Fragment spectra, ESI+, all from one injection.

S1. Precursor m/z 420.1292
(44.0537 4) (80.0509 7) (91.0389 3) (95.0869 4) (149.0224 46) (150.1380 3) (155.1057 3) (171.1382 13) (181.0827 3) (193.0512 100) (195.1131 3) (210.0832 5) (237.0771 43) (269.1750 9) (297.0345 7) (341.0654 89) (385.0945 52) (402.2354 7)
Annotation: [M+NH4]+ of C20H18O9; best candidate, uncertain: O=C(O)c1ccc(C(=O)OCCOC(=O)c2ccc(C(=O)OCCO)cc2)cc1. Likely class: Benzene and substituted derivatives. (p = 0.60). Elutes at 4.5 min.
Chance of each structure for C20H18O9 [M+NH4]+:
O=C(O)c1ccc(C(=O)OCCOC(=O)c2ccc(C(=O)OCCO)cc2)cc1 0.60
O=C(O)c1cccc(C(=O)OCCOC(=O)c2ccc(C(=O)OCCO)cc2)c1 0.05
something else 0.35
Fragment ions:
149.0224 = C8H5O3+
193.0512 = C10H9O4+
237.0771 = C12H13O5+
341.0654 = C18H13O7+ loss of C2H9NO2
385.0945 = C20H17O8+ loss of H2O + NH3

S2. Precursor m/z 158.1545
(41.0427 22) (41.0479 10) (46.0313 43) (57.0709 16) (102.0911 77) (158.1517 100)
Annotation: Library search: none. No confident formula. Precursor loses C4H8 to 102.0911. By mass alone: 57.0709 C4H9+. Elutes at 5.2 min.

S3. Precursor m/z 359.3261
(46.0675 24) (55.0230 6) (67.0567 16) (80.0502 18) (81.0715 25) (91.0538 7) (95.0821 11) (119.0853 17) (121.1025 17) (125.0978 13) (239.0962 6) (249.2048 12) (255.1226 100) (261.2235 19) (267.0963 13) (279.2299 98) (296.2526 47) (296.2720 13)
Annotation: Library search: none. No confident formula. By mass alone: 125.0978 C8H13O+, 121.1025 C9H13+, 81.0715 C6H9+, 80.0502 C5H6N+. Elutes at 5.0 min.

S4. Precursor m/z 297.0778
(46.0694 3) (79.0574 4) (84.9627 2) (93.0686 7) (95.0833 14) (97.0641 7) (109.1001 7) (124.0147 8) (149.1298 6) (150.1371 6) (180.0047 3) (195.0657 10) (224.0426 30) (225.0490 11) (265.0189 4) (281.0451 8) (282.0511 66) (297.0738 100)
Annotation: Best ion formula, uncertain: C17H13O5+. This scan alone may not settle the call. Elutes at 5.1 min.

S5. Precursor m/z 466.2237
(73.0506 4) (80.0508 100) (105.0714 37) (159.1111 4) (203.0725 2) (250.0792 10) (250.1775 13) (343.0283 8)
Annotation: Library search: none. No confident formula. By mass alone: 80.0508 C5H6N+. Elutes at 5.2 min.

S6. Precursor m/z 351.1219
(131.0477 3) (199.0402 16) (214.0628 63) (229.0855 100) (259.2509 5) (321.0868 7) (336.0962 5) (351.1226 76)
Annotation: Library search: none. Formula candidates: C15H20N4O4P+ (90% of fragment height). Elutes at 4.9 min.

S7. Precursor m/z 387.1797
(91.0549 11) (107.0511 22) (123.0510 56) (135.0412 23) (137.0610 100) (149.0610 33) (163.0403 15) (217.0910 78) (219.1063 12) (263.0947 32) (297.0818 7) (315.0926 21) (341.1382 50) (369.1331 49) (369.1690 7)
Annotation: Best ion formula, uncertain: C22H27O6+. Elutes at 4.7 min.

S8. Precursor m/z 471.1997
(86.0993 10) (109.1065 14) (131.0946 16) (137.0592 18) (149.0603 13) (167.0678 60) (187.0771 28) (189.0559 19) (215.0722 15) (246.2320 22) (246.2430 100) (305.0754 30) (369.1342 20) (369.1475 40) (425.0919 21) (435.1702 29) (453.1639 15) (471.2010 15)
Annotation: Best ion formula, uncertain: C24H32NaO8+. Elutes at 4.8 min.

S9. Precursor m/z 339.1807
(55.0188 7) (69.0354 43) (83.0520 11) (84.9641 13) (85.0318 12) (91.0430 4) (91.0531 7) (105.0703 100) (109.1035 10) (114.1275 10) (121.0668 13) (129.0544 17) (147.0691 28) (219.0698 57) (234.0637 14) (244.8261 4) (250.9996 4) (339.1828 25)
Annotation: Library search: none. No confident formula. By mass alone: 114.1275 C7H16N+, 105.0703 C8H9+, 55.0188 C3H3O+. Elutes at 4.8 min.

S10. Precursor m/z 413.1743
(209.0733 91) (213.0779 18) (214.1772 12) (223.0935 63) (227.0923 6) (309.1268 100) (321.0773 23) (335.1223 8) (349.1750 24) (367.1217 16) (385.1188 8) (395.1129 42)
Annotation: Best ion formula, uncertain: C18H30NaO9+. This ion alone may not settle the call. Elutes at 4.7 min.

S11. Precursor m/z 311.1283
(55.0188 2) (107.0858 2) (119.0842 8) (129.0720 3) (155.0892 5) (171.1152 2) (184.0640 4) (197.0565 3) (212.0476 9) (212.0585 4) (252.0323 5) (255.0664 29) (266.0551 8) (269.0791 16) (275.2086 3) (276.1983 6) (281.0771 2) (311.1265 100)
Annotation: Best ion formula, uncertain: C17H20NaO4+. This ion alone may not settle the call. Elutes at 4.6 min.

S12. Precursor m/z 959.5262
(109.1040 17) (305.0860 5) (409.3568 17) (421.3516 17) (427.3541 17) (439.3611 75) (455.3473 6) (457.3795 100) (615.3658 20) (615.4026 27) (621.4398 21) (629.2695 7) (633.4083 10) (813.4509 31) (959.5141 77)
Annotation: Best ion formula, uncertain: C48H79O19+. (p = 0.51). Elutes at 4.4 min.
Chance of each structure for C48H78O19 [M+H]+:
CC1OC(OC2C(OC3C(OC4CCC5(C)C(CCC6(C)C5CC=C5C7CC(C)(CO)CC(O)C7(C)CCC56C)C4(C)CO)OC(C(=O)O)C(O)C3O)OC(CO)C(O)C2O)C(O)C(O)C1O 0.34
soyasaponin A3, CC1OC(OC2C(OC3C(OC4CCC5(C)C(CCC6(C)C5CC=C5C7CC(C)(C)C(O)C(O)C7(C)CCC56C)C4(C)CO)OC(C(=O)O)C(O)C3O)OC(CO)C(O)C2O)C(O)C(O)C1O 0.05
something else 0.61
Fragment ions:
305.0860 = C12H17O9+
421.3516 = C23H49O6+
427.3541 = C29H47O2+
439.3611 = C30H47O2+
457.3795 = C34H49+
615.3658 = C28H55O14+
621.4398 = C36H61O8+
629.2695 = C26H45O17+
633.4083 = C29H61O14+
959.5141 = C48H79O19+ (precursor)

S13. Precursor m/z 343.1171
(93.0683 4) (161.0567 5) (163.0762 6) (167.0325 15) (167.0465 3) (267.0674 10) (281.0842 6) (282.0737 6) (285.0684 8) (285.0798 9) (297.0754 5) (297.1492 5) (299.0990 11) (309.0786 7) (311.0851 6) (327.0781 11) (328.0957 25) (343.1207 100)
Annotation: Best ion formula, uncertain: C19H19O6+. Elutes at 5.1 min.

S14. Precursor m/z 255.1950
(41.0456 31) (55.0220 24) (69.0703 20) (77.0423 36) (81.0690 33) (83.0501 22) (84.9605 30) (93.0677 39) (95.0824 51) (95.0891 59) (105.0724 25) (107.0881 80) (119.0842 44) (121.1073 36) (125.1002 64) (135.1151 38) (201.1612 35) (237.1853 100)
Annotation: Best ion formula, uncertain: C15H27O3+. Much of the strong signal is not assigned to this ion. Elutes at 4.9 min.

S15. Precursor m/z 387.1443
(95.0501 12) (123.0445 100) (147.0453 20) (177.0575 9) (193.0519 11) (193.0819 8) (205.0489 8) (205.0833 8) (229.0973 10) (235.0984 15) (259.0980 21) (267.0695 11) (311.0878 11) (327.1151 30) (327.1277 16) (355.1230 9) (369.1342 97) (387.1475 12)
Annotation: Best ion formula, uncertain: C21H23O7+. (p = 0.62). Elutes at 4.4 min.
Fragment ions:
95.0501 = C6H7O+
123.0445 = C7H7O2+
147.0453 = C9H7O2+
205.0489 = C11H9O4+
235.0984 = C13H15O4+
259.0980 = C15H15O4+
369.1342 = C21H21O6+ loss of H2O
387.1475 = C21H23O7+ (precursor)

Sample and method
Source given for the study: unidentified soil organisms
Mass spectrometer: TripleTOF 5600
Method: positive mode, TripleTOF 5600
Material: soil
Title: Nitrogen deposition soil samples
Accession: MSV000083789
